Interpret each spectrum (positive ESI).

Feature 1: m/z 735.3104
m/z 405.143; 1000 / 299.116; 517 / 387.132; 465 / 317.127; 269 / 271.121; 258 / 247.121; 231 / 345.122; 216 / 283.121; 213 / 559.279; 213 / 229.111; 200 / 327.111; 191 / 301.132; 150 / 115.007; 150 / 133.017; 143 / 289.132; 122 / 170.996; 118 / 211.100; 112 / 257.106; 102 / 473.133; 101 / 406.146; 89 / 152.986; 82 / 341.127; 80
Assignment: Candidate ion formulas, none certain: C30H57O16P2+, score 0.19. Mass differences fit C6H8O6 to 559.279. tR 207 s.

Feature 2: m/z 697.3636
m/z 83.086; 1000 = C6H11+ / 313.164; 434 = C16H25O6+ / 81.070; 416 = C6H9+ / 139.148; 362 = C10H19+ / 137.132; 292 = C10H17+ / 295.153; 292 = C16H23O5+ / 101.023; 287 = C4H5O3+ / 147.029; 252 = C5H7O5+ / 277.143; 234 = C16H21O4+ / 141.018; 198 = C6H5O4+ / 147.117; 177 = C11H15+ / 119.034; 173 = C4H7O4+ / 57.070; 155 = C4H9+ / 149.132; 133 = C11H17+ / 193.034; 128 = C6H9O7+ / 97.101; 116 = C7H13+ / 161.132; 104 = C12H17+ / 213.127; 102 = C15H17O+ / 203.143; 102 = C14H19O+ / 73.029; 97 = C3H5O2+ / 69.070; 96 = C5H9+ / 155.143; 94 = C10H19O+
Assignment: Tentative composition C32H57O16+. Estimated probability 0.53. tR 207 s.

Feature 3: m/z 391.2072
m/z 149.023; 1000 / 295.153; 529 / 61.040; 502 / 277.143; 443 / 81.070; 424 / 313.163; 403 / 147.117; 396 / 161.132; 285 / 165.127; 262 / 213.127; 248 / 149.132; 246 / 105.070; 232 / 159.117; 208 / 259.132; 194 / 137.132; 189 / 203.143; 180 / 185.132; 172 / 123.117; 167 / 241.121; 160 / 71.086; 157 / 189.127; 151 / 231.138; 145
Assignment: Small ions: 165.127 C11H17O+, 161.132 C12H17+, 159.117 C12H15+, 149.132 C11H17+, 147.117 C11H15+, 137.132 C10H17+, 123.117 C9H15+, 105.070 C8H9+, 81.070 C6H9+, 71.086 C5H11+. tR 208 s.

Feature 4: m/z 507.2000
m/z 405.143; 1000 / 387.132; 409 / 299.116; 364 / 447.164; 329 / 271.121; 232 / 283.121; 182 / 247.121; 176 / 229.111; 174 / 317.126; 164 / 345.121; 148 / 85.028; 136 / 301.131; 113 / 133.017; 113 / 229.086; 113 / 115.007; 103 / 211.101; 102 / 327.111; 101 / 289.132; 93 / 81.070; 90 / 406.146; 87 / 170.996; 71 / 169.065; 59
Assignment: Small ions: 85.028 C4H5O2+, 81.070 C6H9+. tR 208 s.

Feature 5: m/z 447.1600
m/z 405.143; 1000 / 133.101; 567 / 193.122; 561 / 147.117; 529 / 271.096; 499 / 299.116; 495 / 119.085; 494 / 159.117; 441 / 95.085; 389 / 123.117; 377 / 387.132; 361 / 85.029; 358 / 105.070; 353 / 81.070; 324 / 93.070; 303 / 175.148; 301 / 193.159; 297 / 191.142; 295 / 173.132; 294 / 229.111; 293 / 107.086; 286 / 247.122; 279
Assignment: Small ions: 173.132 C13H17+, 159.117 C12H15+, 147.117 C11H15+, 133.101 C10H13+, 123.117 C9H15+, 119.085 C9H11+, 107.086 C8H11+, 105.070 C8H9+, 95.085 C7H11+, 93.070 C7H9+, 85.029 C4H5O2+, 81.070 C6H9+. tR 209 s.

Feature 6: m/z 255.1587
m/z 61.040; 1000 / 219.138; 613 = C14H19O2+ / 81.070; 551 = C6H9+ / 177.030; 476 / 237.148; 443 = C14H21O3+ / 237.112; 408 / 219.102; 372 / 152.974; 362 / 99.044; 304 = C5H7O2+ / 173.132; 285 = C13H17+ / 191.143; 281 = C13H19O+ / 177.128; 279 = C12H17O+ / 201.128; 259 / 159.117; 238 = C12H15+ / 67.055; 237 = C5H7+ / 194.996; 232 / 135.117; 231 = C10H15+ / 195.138; 231 = C12H19O2+ / 93.070; 229 = C7H9+ / 95.085; 227 = C7H11+ / 79.054; 224 = C6H7+ / 69.070; 223 = C5H9+
Assignment: The ion is C14H23O4+. Estimated probability 0.99. tR 210 s.

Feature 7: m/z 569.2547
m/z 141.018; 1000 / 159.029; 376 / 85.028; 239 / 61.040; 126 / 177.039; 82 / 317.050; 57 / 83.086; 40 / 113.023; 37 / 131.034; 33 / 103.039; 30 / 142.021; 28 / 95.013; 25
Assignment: Small ions: 159.029 C6H7O5+, 85.028 C4H5O2+. tR 220 s.

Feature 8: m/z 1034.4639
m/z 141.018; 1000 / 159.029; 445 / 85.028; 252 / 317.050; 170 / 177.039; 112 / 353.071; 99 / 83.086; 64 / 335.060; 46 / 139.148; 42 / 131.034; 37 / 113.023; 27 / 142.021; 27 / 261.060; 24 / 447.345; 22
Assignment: Small ions: 159.029 C6H7O5+, 85.028 C4H5O2+, 83.086 C6H11+. tR 220 s.

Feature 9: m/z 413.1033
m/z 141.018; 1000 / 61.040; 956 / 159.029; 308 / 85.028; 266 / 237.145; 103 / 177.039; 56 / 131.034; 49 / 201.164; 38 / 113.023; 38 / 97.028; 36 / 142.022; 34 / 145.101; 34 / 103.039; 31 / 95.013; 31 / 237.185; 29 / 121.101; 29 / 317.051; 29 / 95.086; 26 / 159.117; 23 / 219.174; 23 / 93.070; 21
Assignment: Candidate ion formulas, none certain: C13H21N2O13+, score 0.71; C14H25N2O8S2+, score 0.09. If right, neutral C13H20N2O13, [M+H]+. If C13H21N2O13+: main product ions: 177.039 C6H9O6+, 159.029 C6H7O5+, 141.018 C6H5O4+, 131.034 C5H7O4+, 85.028 C4H5O2+. tR 221 s.

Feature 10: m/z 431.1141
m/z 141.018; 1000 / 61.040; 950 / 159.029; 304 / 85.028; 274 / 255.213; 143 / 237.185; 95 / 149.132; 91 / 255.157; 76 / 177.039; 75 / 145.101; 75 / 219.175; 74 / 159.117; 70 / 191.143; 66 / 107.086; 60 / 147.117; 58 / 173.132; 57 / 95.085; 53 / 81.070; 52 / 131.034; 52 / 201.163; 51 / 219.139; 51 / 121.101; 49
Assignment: Small ions: 173.132 C13H17+, 159.117 C12H15+, 149.132 C11H17+, 147.117 C11H15+, 145.101 C11H13+, 141.018 C6H5O4+, 131.034 C5H7O4+, 107.086 C8H11+, 95.085 C7H11+, 85.028 C4H5O2+, 81.070 C6H9+. tR 221 s.

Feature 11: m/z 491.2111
m/z 83.086; 1000 = C6H11+ / 159.029; 498 = C6H7O5+ / 85.028; 242 = C4H5O2+ / 139.148; 191 = C10H19+ / 57.070; 168 = C4H9+ / 81.070; 156 = C6H9+ / 113.023; 139 = C5H5O3+ / 141.018; 128 = C6H5O4+ / 97.028; 119 = C5H5O2+ / 97.101; 119 = C7H13+ / 69.034; 119 = C4H5O+ / 177.039; 105 = C6H9O6+ / 69.070; 101 = C5H9+ / 55.055; 86 = C4H7+ / 71.013; 64 = C3H3O2+ / 237.148; 62 = C14H21O3+ / 219.138; 45 = C14H19O2+ / 447.346; 42 / 255.159; 36 / 95.086; 35 / 101.023; 34 / 61.040; 33
Assignment: Tentative composition C22H35O12+. Estimated probability 0.80. tR 223 s.

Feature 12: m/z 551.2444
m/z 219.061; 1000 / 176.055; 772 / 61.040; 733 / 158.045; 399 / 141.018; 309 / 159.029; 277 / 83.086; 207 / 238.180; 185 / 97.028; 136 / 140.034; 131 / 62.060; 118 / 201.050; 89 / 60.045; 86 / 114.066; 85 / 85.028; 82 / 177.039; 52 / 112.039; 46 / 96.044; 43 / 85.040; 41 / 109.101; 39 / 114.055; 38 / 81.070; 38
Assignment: Candidate ion formulas, none certain: C23H39N2O13+, score 0.69. If C23H39N2O13+: main product ions: 238.180 C14H24NO2+, 219.061 C7H11N2O6+, 201.050 C7H9N2O5+, 177.039 C6H9O6+, 176.055 C6H10NO5+, 159.029 C6H7O5+, 158.045 C6H8NO4+, 141.018 C6H5O4+, 140.034 C6H6NO3+, 112.039 C5H6NO2+, 97.028 C5H5O2+, 96.044 C5H6NO+, 85.040 C3H5N2O+, 85.028 C4H5O2+, 83.086 C6H11+, 62.060 C2H8NO+, 60.045 C2H6NO+. tR 227 s.

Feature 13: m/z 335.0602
m/z 71.013; 1000 = C3H3O2+ / 85.028; 773 = C4H5O2+ / 201.054; 592 / 69.034; 489 = C4H5O+ / 159.029; 377 = C6H7O5+ / 141.018; 361 = C6H5O4+ / 97.028; 345 = C5H5O2+ / 113.023; 309 = C5H5O3+ / 202.058; 135 / 177.040; 122 = C6H9O6+ / 131.034; 115 = C5H7O4+ / 73.029; 113 = C3H5O2+ / 81.070; 106 = C6H9+ / 164.038; 105 / 101.023; 88 = C4H5O3+ / 61.040; 79 / 122.027; 73 / 93.070; 71 = C7H9+ / 95.086; 70 = C7H11+ / 83.085; 58 = C6H11+ / 125.096; 52 = C8H13O+ / 95.013; 50 = C5H3O2+
Assignment: Tentative composition C12H15O11+. Estimated probability 0.75. tR 228 s.

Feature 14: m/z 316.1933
m/z 153.127; 1000 = C10H17O+ / 122.027; 913 = C3H8NO2S+ / 164.037; 438 = C5H10NO3S+ / 109.101; 159 = C8H13+ / 81.070; 135 = C6H9+ / 130.050; 102 = C5H8NO3+ / 118.032; 83 = C4H8NOS+ / 76.022; 82 = C2H6NS+ / 93.070; 82 = C7H9+ / 135.117; 81 = C10H15+ / 146.027; 77 = C5H8NO2S+ / 107.085; 64 = C8H11+ / 154.131; 58 / 69.070; 56 = C5H9+ / 95.085; 48 = C7H11+ / 162.058; 37 / 204.069; 25 / 221.154; 24 / 97.065; 24
Assignment: Tentative composition C16H30NO3S+. This scan alone may not settle the call. Estimated probability 0.79. tR 231 s.

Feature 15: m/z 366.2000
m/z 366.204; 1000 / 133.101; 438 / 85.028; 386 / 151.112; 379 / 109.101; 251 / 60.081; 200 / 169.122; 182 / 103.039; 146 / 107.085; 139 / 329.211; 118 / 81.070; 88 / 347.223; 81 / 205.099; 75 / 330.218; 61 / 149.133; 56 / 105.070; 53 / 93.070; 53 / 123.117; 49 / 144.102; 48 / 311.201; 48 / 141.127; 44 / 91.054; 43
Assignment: Small ions: 169.122 C10H17O2+, 151.112 C10H15O+, 149.133 C11H17+, 144.102 C7H14NO2+, 141.127 C9H17O+, 133.101 C10H13+, 123.117 C9H15+, 109.101 C8H13+, 107.085 C8H11+, 105.070 C8H9+, 103.039 C4H7O3+, 93.070 C7H9+, 91.054 C7H7+, 85.028 C4H5O2+, 81.070 C6H9+, 60.081 C3H10N+. Often a marker: 85.028 (the acylcarnitine marker); isomers are possible. tR 231 s.

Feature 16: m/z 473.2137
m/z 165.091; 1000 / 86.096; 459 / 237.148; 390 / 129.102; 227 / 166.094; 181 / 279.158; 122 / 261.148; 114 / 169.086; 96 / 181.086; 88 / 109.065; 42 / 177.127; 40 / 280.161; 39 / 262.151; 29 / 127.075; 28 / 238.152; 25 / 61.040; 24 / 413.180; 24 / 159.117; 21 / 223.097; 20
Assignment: Candidate ion formulas, none certain: C21H33N2O10+, score 0.08. Small ions: 129.102 C6H13N2O+, 86.096 C5H12N+. Often a marker: 86.096 (leucine or isoleucine immonium); isomers are possible. tR 232 s.

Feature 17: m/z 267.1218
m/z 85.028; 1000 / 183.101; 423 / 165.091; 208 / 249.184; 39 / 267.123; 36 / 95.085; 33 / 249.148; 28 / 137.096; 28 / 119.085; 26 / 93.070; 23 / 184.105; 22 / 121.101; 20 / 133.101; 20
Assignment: Candidate ion formulas, none certain: C14H19O5+, score 0.87. If C14H19O5+: fragment formulas: 183.101 C10H15O3+, 165.091 C10H13O2+, 85.028 C4H5O2+. tR 238 s.

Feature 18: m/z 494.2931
m/z 414.336; 1000 = C27H44NO2+ / 396.326; 292 = C27H42NO+ / 494.294; 166 = C27H44NO5S+ (precursor) / 415.339; 118 / 317.183; 92 / 223.169; 78 = C14H23O2+ / 163.148; 73 = C12H19+ / 205.158; 53 = C14H21O+ / 81.070; 51 = C6H9+ / 95.085; 48 = C7H11+ / 221.153; 47 = C14H21O2+ / 187.148; 45 = C14H19+ / 177.163; 45 = C13H21+ / 121.101; 43 = C9H13+ / 397.330; 39 / 239.163; 37 / 265.179; 36 / 175.148; 36 / 241.180; 34 / 123.117; 32 / 107.085; 30 / 61.040; 29
Assignment: Ion C27H44NO5S+, likely [M+H]+ of C27H43NO5S; structure open. Estimated probability 0.74. tR 239 s.

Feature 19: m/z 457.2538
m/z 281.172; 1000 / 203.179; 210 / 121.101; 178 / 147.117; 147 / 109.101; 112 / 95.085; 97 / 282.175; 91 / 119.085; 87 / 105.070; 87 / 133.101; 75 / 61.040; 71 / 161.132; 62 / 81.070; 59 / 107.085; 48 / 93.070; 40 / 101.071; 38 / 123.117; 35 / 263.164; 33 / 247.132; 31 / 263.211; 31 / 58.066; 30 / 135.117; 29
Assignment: Candidate ion formulas, none certain: C22H37N2O8+, score 0.60. If C22H37N2O8+: main product ions: 281.172 C11H25N2O6+, 203.179 C15H23+, 161.132 C12H17+, 147.117 C11H15+, 133.101 C10H13+, 121.101 C9H13+, 119.085 C9H11+, 109.101 C8H13+, 107.085 C8H11+, 105.070 C8H9+, 95.085 C7H11+, 81.070 C6H9+. tR 241 s.

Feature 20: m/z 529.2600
m/z 353.230; 1000 = C18H34NaO5+ / 197.081; 451 = C10H13O4+ / 299.236; 114 = C21H31O+ / 281.225; 85 = C21H29+ / 141.018; 75 = C6H5O4+ / 529.261; 68 = C24H42NaO11+ (precursor) / 133.101; 59 = C10H13+ / 81.070; 57 = C6H9+ / 335.219; 55 = C18H32NaO4+ / 354.234; 47 / 300.239; 28 / 149.133; 23 / 145.100; 22 / 311.152; 22 / 121.101; 21 / 317.247; 21 / 109.102; 20
Assignment: Ion C24H42NaO11+, likely [M+Na]+ of C24H42O11; structure open. Estimated probability 0.87. tR 242 s.

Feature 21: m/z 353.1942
m/z 197.081; 1000 = C10H13O4+ / 274.143; 412 / 189.054; 326 = C11H9O3+ / 81.070; 77 = C6H9+ / 86.096; 77 / 353.192; 72 = C19H29O6+ (precursor) / 151.075; 54 = C9H11O2+ / 169.086; 45 = C9H13O3+ / 123.044; 45 = C7H7O2+ / 95.085; 45 = C7H11+ / 123.117; 44 = C9H15+ / 272.128; 44 / 198.084; 41 / 161.060; 41 = C10H9O2+ / 147.044; 41 = C9H7O2+ / 112.075; 40 / 237.112; 37 / 154.062; 34 / 93.070; 32
Assignment: Ion C19H29O6+, likely [M+H]+ of C19H28O6; structure open. Estimated probability 0.80. tR 242 s.
Candidates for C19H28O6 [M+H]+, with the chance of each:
- COC1=C(OC)C(=O)C(CCCCCCCCCC(=O)O)=C(C)C1=O (0.08)
- COc1c(O)c(C)c(CC=C(C)CCCC(C)C(=O)O)c(O)c1OC (in silico) (0.03)
- not listed (0.89)

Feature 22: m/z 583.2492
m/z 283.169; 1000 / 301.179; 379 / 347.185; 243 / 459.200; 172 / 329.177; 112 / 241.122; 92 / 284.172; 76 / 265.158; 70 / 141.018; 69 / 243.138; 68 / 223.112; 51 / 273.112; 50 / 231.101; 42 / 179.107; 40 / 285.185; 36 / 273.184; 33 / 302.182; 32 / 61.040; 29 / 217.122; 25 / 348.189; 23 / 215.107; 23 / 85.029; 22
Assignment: Candidate ion formulas, none certain: C27H39N2O12+, score 0.25. tR 244 s.

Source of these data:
Source: Homo sapiens
Mass spectrometer: Q Exactive
Preparation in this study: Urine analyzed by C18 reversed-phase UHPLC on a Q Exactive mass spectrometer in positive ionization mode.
This injection: method: C18 RP-UHPLC positive mode, Q Exactive; clinical group: type 1 diabetes; material: urine
Dataset: SEED Grants - - Urine
Keywords: GNPS, Urine, SEED Grants, Metabolomics
Accession: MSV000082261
